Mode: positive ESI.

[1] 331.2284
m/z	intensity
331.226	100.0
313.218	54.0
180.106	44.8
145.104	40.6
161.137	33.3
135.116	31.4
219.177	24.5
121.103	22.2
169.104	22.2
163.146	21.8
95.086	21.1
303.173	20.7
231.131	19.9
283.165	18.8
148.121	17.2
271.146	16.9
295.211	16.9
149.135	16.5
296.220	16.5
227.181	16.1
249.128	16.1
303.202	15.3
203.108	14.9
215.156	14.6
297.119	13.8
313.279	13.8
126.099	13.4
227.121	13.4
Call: Composition C21H31O3+; not identified further. Elutes at 280 s.

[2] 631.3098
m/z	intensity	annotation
631.311	100.0	precursor
329.150	92.9
180.103	48.5
629.301	43.7
628.323	41.1
327.138	33.1
202.084	23.5
325.154	21.8
467.219	20.5
344.149	16.4
204.063	15.7
330.149	15.5
610.308	14.7
303.173	14.6
360.153	14.2	C16H23N3NaO5+
181.110	12.9
503.239	12.4
297.158	10.7
363.124	10.0
462.246	10.0
308.120	8.6
485.247	7.9
298.150	7.5
328.139	7.4
331.163	7.4
146.060	7.3
206.083	7.3
309.121	7.3
Call: Tentative composition C33H44N4NaO7+. This ion alone may not settle the call. Confidence 0.60. Elutes at 281 s.

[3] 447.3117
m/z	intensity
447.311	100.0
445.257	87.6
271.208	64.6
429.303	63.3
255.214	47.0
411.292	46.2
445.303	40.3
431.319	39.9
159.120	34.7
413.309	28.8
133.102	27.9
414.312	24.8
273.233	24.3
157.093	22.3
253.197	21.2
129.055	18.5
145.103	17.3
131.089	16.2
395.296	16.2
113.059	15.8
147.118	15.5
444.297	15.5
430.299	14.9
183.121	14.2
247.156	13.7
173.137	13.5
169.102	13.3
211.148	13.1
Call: Tentative composition C27H43O5+. Elutes at 282 s.

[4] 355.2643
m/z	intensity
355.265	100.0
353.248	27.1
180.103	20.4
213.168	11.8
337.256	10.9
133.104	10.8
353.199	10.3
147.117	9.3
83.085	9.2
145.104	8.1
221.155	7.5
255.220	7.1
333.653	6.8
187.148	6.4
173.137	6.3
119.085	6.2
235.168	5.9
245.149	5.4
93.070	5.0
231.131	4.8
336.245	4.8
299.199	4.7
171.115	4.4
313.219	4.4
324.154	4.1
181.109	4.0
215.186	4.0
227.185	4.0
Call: Tentative composition C24H35O2+. Elutes at 282 s.

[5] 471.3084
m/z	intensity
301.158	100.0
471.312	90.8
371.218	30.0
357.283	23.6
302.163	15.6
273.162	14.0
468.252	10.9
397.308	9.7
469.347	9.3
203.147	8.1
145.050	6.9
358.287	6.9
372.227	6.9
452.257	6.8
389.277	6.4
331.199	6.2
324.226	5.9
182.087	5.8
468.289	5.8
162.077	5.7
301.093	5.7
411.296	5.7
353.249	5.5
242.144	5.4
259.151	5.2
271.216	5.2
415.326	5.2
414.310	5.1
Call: Tentative composition C29H43O5+. A better scan would help confirm this. Elutes at 282 s.

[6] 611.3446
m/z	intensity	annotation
180.104	100.0	C10H14NO2+
303.173	38.9	C17H23N2O3+
611.344	20.3	precursor
305.188	12.8	C17H25N2O3+
609.329	12.7
181.107	10.8
304.176	7.6
486.263	5.8
484.246	4.3
287.140	3.4
124.077	2.9
164.072	2.7
182.084	2.7
306.189	2.3
138.092	2.2
485.247	1.7
487.256	1.3
361.179	1.3
321.184	1.2
126.095	1.1
165.075	1.0
319.169	1.0
Call: Likely formula C33H46N4O7 ([M+H]+, ion C33H47N4O7+). Confidence 0.84. Elutes at 286 s.

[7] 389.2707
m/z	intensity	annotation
389.272	100.0	precursor
355.263	95.4
353.251	80.6	C24H33O2+ (2 H2O lost)
371.261	76.9	C24H35O3+ (H2O lost)
373.273	57.9
387.251	22.5
213.163	21.6
335.237	21.1	C24H31O+ (3 H2O lost)
354.250	20.7
245.159	20.1
147.119	19.6	C11H15+
159.117	19.4	C12H15+
173.137	18.8
247.170	17.2	C16H23O2+
356.270	16.2
369.240	14.5
119.085	14.1	C9H11+
193.123	14.1	C12H17O2+
185.132	13.6	C14H17+
199.149	13.2	C15H19+
372.265	13.0
85.066	12.3	C5H9O+
131.087	12.1	C10H11+
227.145	11.5	C16H19O+
183.117	10.7	C14H15+
157.102	10.5	C12H13+
370.252	10.5
143.085	9.8	C11H11+
Call: Composition C24H37O4+; not identified further. Confidence 1.00. Elutes at 287 s.

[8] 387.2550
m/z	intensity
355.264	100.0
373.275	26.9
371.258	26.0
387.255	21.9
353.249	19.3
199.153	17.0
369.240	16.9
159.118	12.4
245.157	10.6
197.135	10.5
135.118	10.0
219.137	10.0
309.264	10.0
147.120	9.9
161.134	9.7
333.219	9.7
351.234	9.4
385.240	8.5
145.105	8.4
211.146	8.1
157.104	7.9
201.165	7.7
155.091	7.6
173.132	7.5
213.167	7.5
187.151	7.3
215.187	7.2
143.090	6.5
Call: Composition C24H35O4+; not identified further. May be an in-source fragment. Elutes at 290 s.

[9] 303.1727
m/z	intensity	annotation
303.173	100.0	precursor
243.152	61.5	C15H19N2O+ (C2H4O2 lost)
244.155	14.2
215.121	12.8	C13H15N2O+ (C4H8O2 lost)
166.089	6.3	C9H12NO2+
228.129	6.1
230.144	6.1
229.136	5.7	C14H17N2O+ (C3H6O2 lost)
213.105	4.5	C13H13N2O+ (C4H10O2 lost)
124.078	3.8	C7H10NO+
180.100	3.5
201.140	3.2	C13H17N2+
224.129	3.1	C12H18NO3+ (C5H5N lost)
148.079	3.1
227.121	2.9	C14H15N2O+ (C3H8O2 lost)
214.111	2.7
274.143	2.6	C16H20NO3+ (CH3N lost)
215.152	2.6
285.163	2.4
251.145	2.4
242.136	2.2
187.125	2.1
199.132	2.1
198.133	2.0
231.148	2.0
226.128	2.0
260.154	2.0
202.123	1.9
Call: Tentatively CCC1=C(C)C(=O)NC1=Cc1[nH]c(C)c(CCC(=O)O)c1C or a related isomer (C17H22N2O3, [M+H]+). Confidence 0.51. Elutes at 301 s.
Chance of each structure for C17H22N2O3 [M+H]+: CCC1=C(C)C(=O)NC1=Cc1[nH]c(C)c(CCC(=O)O)c1C (0.20); CCC1=C(CC)C(=Cc2[nH]cc(CCC(=O)O)c2C)NC1=O (0.04); CCC1=C(C)C(=O)NC1=Cc1cc(C)c(CCCC(=O)O)[nH]1 (0.03); something else (0.73)

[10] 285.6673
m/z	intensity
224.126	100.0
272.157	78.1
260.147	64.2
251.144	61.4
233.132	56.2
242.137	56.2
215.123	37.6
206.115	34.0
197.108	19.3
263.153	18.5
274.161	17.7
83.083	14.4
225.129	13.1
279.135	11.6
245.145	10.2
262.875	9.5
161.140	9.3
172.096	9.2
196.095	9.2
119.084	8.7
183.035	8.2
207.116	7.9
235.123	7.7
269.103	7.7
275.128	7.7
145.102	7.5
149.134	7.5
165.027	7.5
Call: Not annotated. Elutes at 304 s.

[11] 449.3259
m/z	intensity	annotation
413.304	100.0	C27H41O3+ (2 H2O lost)
431.315	76.9	C27H43O4+ (H2O lost)
353.249	64.7	C24H33O2+ (C3H12O3 lost)
271.208	59.3	C19H27O+
395.297	49.1	C27H39O2+ (3 H2O lost)
255.213	45.8	C19H27+
355.264	41.9	C24H35O2+ (C3H10O3 lost)
447.245	36.0
414.308	30.2
396.307	27.8
147.117	22.6	C11H15+
253.196	22.6
273.224	22.5	C19H29O+
173.134	20.5	C13H17+
145.102	19.8	C11H13+
432.333	18.1
354.250	17.2
199.153	15.6
133.102	15.2	C10H13+
197.135	14.4	C15H17+
281.162	14.1
146.060	13.5
432.289	13.5
449.327	13.3	precursor
257.191	13.0	C18H25O+
211.148	12.7	C16H19+
371.265	12.1	C24H35O3+ (C3H10O2 lost)
429.245	12.1
Call: Tentative composition C27H45O5+. Confidence 0.71. Elutes at 308 s.

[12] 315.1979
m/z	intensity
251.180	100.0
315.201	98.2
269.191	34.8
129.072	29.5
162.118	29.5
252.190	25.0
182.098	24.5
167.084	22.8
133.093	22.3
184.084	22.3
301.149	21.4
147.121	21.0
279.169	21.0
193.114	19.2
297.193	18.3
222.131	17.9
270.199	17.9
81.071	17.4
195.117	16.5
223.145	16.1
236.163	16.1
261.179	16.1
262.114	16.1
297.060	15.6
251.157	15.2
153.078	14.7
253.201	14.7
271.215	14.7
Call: Likely formula C20H26O3 ([M+H]+, ion C20H27O3+). Much of the strong signal is not assigned to this ion. Elutes at 308 s.

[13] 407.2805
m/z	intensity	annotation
353.251	100.0	C24H33O2+ (3 H2O lost)
389.271	83.7	C24H37O4+ (H2O lost)
371.262	75.1	C24H35O3+ (2 H2O lost)
405.271	70.1
387.255	41.4
388.260	36.3
213.164	30.2	C16H21+
307.247	30.2
243.142	25.2
157.105	23.9
354.265	22.9
199.150	22.6	C15H19+
159.119	22.3	C12H15+
355.260	21.3
125.098	20.4	C8H13O+
145.103	19.1	C11H13+
369.253	17.8
373.279	17.5
133.102	17.2	C10H13+
198.137	16.9
342.245	16.6
81.070	16.2	C6H9+
351.233	16.2
161.139	15.6
390.269	15.6
201.168	15.3	C15H21+
290.076	15.3
373.238	15.0	C23H33O4+ (CH6O lost)
Call: [M+H]+ of C24H38O5; best candidate, uncertain: 3-alpha-7-beta-12-keto, CC(CCC(=O)O)C1CCC2C3C(O)CC4CC(O)CCC4(C)C3CC(=O)C12C. Confidence 0.63. Elutes at 314 s.
Chance of each structure for C24H38O5 [M+H]+: 3-alpha-7-beta-12-keto, CC(CCC(=O)O)C1CCC2C3C(O)CC4CC(O)CCC4(C)C3CC(=O)C12C (0.63); 3alpha,12beta-Dihydroxy-11-oxo-5beta-cholan-24-oic Acid, CC(CCC(=O)O)C1CCC2C3CCC4CC(O)CCC4(C)C3C(=O)C(O)C12C (0.08); CC(CCC(=O)O)C1CCC2C3C(=O)C(O)C4CC(O)CCC4(C)C3CCC12C (0.04); CC(CCC(=O)O)C1CC(=O)C2C3CCC4CC(O)CCC4(C)C3CC(O)C12C (0.03); something else (0.22)

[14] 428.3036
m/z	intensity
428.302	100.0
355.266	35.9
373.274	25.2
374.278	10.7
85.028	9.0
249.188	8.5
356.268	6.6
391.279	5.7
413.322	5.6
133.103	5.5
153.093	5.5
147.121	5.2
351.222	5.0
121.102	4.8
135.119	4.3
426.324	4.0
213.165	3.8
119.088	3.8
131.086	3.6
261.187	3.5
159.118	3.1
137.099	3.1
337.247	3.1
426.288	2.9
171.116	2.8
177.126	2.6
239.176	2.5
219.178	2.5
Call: Tentative composition C23H42NO6+. A better scan would help confirm this. Elutes at 318 s.

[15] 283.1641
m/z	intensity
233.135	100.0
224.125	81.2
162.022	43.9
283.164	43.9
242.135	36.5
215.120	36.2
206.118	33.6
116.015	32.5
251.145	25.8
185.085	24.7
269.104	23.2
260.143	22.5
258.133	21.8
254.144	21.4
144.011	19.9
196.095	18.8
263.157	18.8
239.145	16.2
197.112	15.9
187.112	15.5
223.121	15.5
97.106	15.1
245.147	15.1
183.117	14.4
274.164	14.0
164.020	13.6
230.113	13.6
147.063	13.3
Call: Tentative composition C12H24N2NaO4+. A better scan would help confirm this. Much of the strong signal is not assigned to this ion. Elutes at 322 s.

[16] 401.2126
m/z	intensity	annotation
308.169	100.0	C17H26NO2S+ (C2H7NO3 lost)
401.212	84.7	precursor
280.178	79.5	C16H26NOS+
222.188	75.1	C14H24NO+
383.200	70.1	C19H31N2O4S+ (H2O lost)
145.061	31.4	C5H9N2O3+
162.114	25.7	C7H16NO3+
240.198	25.2	C14H26NO2+
281.181	20.2
180.105	16.0
262.182	16.0	C16H24NO2+
298.189	15.8	C16H28NO2S+
155.146	15.3
179.051	14.1
239.152	13.3
310.171	11.3
309.177	10.6	C14H29O5S+ (C5H4N2 lost)
159.119	10.4	C12H15+
116.018	10.3	C4H6NOS+
246.185	9.7
223.173	8.9	C14H23O2+
375.743	8.9
339.305	8.2
399.217	8.1
121.096	7.7	C4H13N2O2+
213.172	7.6
162.095	7.4	C7H16NOS+
179.110	7.4
Call: Likely formula C19H32N2O5S ([M+H]+, ion C19H33N2O5S+). Confidence 0.77. Elutes at 323 s.

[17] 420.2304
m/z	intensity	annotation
295.146	100.0	C18H19N2O2+
291.173	25.1	C16H23N2O3+
303.173	24.1	C17H23N2O3+
130.067	23.0	C9H8N+
166.089	17.9	C9H12NO2+
296.148	11.8
162.115	9.3	C7H16NO3+
418.291	7.3
235.124	7.0	C16H15N2+
180.100	6.9
418.239	6.9
222.118	6.4
207.099	5.9
351.153	5.3
237.174	5.2
284.186	5.1
225.150	5.0	C13H21O3+
371.265	5.0
287.216	4.7
158.106	4.6
168.107	4.6
261.229	4.6
278.843	4.6
181.104	4.4	C14H13+
355.267	4.4
387.287	4.1
227.144	4.0	C16H19O+
343.188	4.0
Call: Likely formula C25H29N3O3 ([M+H]+, ion C25H30N3O3+). A better scan would help confirm this. Confidence 0.72. Elutes at 323 s.

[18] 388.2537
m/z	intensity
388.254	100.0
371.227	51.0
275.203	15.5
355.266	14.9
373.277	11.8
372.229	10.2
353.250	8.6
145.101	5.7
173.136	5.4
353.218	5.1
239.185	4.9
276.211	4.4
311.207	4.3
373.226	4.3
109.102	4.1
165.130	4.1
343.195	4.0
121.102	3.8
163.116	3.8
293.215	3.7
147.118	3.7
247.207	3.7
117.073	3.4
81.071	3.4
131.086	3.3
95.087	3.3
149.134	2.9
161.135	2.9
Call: Mass differences fit NH3 to 371.227, H2O + NH3 to 353.218. Tentative formulas, best first: C20H38NO4S+ (71% of fragment height). If C20H38NO4S+: peaks explained: 371.227 C20H35O4S+, 353.218 C20H33O3S+, 343.195 C18H31O4S+, 311.207 C18H31O2S+, 247.207 C17H27O+, 239.185 C15H27S+, 165.130 C11H17O+, 163.116 C8H19OS+, 161.135 C12H17+, 149.134 C11H17+, 147.118 C11H15+, 145.101 C11H13+, 131.086 C10H11+, 121.102 C9H13+, 117.073 C6H13S+, 109.102 C8H13+, 95.087 C7H11+, 81.071 C6H9+. Elutes at 325 s.

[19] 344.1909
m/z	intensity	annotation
344.192	100.0	precursor
239.149	66.9	C14H23OS+
223.171	29.5	C14H23O2+
326.181	27.8	C17H28NO3S+ (H2O lost)
222.186	26.1	C14H24NO+
155.145	15.8	C10H19O+
240.153	9.9
240.200	9.2	C14H26NO2+
224.175	8.7
327.180	7.7
258.156	7.5	C13H24NO2S+ (C4H6O2 lost)
280.177	7.5	C16H26NOS+ (CH2O2 + H2O lost)
122.029	6.0	C3H8NO2S+
88.040	5.1	C3H6NO2+
175.149	4.0	C13H19+
171.125	4.0
177.165	4.0	C13H21+
93.074	3.8
298.185	3.7	C16H28NO2S+ (CH2O2 lost)
95.088	3.5	C7H11+
139.022	3.5	C7H7OS+
94.032	3.5	C2H8NOS+
308.171	3.5	C17H26NO2S+ (2 H2O lost)
85.100	3.3	C6H13+
212.149	3.3	C12H22NS+
156.150	3.2
163.149	2.5
309.192	2.2
Call: Likely formula C17H29NO4S ([M+H]+, ion C17H30NO4S+). Confidence 0.79. Elutes at 326 s.

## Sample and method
Species: Mus musculus
Acquired on: maXis
Preparation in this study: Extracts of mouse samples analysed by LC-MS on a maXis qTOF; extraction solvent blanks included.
Model: MUP-uPA
Genotype: Cd8a knockout
Study: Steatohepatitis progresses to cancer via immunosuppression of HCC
